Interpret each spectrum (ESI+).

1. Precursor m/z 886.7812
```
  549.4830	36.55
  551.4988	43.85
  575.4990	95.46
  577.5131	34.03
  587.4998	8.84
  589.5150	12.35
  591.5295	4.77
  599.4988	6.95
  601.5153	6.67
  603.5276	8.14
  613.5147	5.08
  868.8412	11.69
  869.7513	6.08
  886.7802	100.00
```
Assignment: Composition C56H104NO6+; not identified further. A better scan would help confirm this. Observed at 10.4 min.

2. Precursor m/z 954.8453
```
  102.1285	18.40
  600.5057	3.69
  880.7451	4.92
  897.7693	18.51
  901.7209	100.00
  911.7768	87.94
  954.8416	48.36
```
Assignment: Composition C61H112NO6+; not identified further. Some main peaks are unassigned, so the spectrum may be mixed. Observed at 10.1 min.

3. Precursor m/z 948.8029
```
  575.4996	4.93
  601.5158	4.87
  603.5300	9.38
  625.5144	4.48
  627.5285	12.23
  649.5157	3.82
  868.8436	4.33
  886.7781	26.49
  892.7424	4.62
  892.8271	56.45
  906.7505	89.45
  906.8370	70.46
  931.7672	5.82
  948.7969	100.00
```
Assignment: Composition C61H106NO6+; not identified further. Observed at 10.4 min.

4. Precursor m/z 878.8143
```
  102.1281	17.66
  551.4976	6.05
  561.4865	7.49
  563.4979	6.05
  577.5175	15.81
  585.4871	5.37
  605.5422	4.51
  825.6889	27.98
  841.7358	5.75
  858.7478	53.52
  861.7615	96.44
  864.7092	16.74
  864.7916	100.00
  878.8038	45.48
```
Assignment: Tentative composition C55H108NO6+. Some main peaks are unassigned, so the spectrum may be mixed. Observed at 10.2 min.

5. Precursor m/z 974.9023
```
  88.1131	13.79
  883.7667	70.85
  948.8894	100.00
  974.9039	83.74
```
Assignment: Tentative composition C62H120NO6+. A better scan would help confirm this. Observed at 10.9 min.
Peak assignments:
- 974.9039 C62H120NO6+ (precursor)
- 948.8894 C60H118NO6+ (C2H2 lost)

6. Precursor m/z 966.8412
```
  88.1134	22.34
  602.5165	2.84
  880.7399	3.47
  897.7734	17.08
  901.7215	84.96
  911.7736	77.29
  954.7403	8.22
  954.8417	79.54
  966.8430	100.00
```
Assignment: Tentative composition C62H112NO6+. A better scan would help confirm this. Observed at 10.1 min.

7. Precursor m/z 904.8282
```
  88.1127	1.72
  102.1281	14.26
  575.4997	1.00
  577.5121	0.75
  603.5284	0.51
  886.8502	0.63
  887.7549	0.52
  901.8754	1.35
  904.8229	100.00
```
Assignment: Small ions: 102.1281 C6H16N+, 88.1127 C5H14N+. Formula: undetermined. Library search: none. Observed at 10.2 min.

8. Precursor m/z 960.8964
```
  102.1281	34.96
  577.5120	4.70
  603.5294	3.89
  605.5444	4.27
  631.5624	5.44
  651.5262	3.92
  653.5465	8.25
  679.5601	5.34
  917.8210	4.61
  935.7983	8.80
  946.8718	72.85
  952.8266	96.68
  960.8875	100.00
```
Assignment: Tentative composition C61H118NO6+. A better scan would help confirm this. Observed at 10.7 min.

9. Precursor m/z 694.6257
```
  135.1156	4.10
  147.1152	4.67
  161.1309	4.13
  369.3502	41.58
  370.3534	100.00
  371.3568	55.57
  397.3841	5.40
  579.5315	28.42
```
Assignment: Candidate ion formulas, none certain: C42H84N3O2S+ (score 0.35, explains 84%). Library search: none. Observed at 10.9 min.

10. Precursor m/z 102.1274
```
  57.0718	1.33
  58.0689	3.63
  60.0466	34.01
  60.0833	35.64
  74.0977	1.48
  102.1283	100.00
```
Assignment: Tentative composition C6H16N+. Observed at 11.1 min.

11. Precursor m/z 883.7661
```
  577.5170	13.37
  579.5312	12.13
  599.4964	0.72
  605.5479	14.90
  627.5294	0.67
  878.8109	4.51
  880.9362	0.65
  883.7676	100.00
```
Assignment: Tentative composition C55H104NaO6+. Observed at 10.9 min.
Peak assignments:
- 883.7676 C55H104NaO6+ (precursor)
- 627.5294 C39H72NaO4+
- 599.4964 C37H68NaO4+

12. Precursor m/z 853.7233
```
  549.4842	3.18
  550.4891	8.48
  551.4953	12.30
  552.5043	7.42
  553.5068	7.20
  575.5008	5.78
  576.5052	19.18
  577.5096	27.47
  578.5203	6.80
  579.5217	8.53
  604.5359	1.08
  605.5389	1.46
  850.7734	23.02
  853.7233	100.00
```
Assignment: Composition C53H98NaO6+; not identified further. Another ion of the same compound would help confirm this. Observed at 10.4 min.

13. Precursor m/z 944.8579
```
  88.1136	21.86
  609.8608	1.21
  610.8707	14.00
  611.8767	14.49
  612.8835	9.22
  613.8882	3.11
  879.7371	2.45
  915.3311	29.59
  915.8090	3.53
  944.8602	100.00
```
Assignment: Composition C60H114NO6+; not identified further. A better scan would help confirm this. Observed at 10.5 min.

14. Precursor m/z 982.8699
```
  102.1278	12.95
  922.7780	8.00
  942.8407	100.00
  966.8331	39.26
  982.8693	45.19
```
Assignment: Tentative composition C63H116NO6+. A better scan would help confirm this. Observed at 10.3 min.

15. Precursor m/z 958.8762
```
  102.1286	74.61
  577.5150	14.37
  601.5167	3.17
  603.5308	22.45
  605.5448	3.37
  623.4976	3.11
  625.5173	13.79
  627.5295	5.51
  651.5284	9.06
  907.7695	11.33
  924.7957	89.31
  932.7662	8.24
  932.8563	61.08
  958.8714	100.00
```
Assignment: Tentative composition C61H116NO6+. Observed at 10.5 min.

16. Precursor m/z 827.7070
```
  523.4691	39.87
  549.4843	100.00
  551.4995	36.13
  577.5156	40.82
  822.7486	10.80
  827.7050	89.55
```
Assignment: Tentative composition C51H96NaO6+. Observed at 10.4 min.

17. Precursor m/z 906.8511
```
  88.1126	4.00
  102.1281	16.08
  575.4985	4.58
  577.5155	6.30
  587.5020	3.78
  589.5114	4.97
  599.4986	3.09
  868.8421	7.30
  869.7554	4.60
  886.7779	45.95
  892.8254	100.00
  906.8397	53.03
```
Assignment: Tentative composition C57H112NO6+. A better scan would help confirm this. Observed at 10.4 min.

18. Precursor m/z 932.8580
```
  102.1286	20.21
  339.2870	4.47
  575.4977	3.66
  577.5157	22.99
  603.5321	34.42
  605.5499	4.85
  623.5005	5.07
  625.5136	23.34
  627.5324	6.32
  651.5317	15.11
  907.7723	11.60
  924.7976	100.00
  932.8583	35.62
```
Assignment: Composition C59H114NO6+; not identified further. Some main peaks are unassigned, so the spectrum may be mixed. Observed at 10.5 min.

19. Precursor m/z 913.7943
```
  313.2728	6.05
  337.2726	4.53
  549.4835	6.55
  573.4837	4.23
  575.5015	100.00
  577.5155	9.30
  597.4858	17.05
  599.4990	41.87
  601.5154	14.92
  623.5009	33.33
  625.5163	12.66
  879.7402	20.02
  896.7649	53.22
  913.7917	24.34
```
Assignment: Tentative composition C57H105N2O6+. Observed at 10.2 min.
Peak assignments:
- 913.7917 C57H105N2O6+ (precursor)
- 896.7649 C57H102NO6+ (NH3 lost)
- 623.5009 C36H67N2O6+
- 337.2726 C21H37O3+
- 313.2728 C19H37O3+

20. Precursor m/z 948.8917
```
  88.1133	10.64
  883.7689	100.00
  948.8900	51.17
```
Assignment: Composition C60H118NO6+; not identified further. A better scan would help confirm this. Some main peaks are unassigned, so the spectrum may be mixed. Observed at 10.9 min.

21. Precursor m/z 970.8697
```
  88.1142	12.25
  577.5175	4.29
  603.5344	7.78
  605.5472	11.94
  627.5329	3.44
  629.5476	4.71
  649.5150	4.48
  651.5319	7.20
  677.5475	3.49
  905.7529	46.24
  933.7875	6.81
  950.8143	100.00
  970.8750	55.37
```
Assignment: Tentative composition C62H116NO6+. Some main peaks are unassigned, so the spectrum may be mixed. Observed at 10.6 min.

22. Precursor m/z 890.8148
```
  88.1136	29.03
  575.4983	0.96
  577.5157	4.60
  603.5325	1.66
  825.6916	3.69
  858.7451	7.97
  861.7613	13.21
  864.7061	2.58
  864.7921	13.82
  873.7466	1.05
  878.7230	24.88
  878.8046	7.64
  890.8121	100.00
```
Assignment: Composition C56H108NO6+; not identified further. A better scan would help confirm this. Observed at 10.2 min.

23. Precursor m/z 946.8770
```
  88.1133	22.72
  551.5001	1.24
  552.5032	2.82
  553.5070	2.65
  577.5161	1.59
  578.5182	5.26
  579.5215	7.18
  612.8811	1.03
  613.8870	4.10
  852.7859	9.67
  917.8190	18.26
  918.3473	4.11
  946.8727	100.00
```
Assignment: Tentative composition C60H116NO6+. A better scan would help confirm this. Observed at 10.7 min.

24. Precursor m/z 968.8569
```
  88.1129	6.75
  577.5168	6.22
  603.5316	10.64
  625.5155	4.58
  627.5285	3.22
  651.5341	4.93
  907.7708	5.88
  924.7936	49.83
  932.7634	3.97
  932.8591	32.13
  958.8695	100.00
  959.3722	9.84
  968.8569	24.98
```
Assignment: Tentative composition C62H114NO6+. Observed at 10.5 min.

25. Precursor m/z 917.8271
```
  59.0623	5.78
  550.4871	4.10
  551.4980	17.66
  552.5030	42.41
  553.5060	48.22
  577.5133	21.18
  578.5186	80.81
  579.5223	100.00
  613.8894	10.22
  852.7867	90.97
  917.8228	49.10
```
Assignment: Tentative composition C57H109N2O6+. Another ion of the same compound would help confirm this. Observed at 10.7 min.
Peak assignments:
- 917.8228 C57H109N2O6+ (precursor)
- 577.5133 C32H69N2O6+

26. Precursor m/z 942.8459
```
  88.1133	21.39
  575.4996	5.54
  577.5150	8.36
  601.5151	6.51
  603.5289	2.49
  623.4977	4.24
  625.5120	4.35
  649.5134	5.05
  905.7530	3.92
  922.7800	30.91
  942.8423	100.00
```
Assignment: Composition C60H112NO6+; not identified further. Observed at 10.3 min.

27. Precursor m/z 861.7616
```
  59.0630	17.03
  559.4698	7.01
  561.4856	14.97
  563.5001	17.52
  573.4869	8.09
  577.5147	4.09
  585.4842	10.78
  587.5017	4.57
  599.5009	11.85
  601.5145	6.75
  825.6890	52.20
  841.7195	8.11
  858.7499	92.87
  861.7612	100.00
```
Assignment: Tentative composition C53H101N2O6+. Another ion of the same compound would help confirm this. Observed at 10.2 min.

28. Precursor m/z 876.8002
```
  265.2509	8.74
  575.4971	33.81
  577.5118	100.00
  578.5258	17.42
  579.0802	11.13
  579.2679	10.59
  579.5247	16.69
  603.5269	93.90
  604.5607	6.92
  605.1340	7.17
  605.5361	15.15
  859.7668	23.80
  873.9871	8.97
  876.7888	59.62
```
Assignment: Tentative composition C55H106NO6+. Another ion of the same compound would help confirm this. Observed at 10.6 min.

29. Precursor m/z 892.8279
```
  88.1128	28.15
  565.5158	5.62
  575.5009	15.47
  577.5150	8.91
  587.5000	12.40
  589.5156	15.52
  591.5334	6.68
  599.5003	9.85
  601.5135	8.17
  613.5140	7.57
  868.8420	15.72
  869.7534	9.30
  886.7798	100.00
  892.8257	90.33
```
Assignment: Tentative composition C56H110NO6+. A better scan would help confirm this. Some main peaks are unassigned, so the spectrum may be mixed. Observed at 10.4 min.

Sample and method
Species: Homo sapiens
Material: plasma
Study: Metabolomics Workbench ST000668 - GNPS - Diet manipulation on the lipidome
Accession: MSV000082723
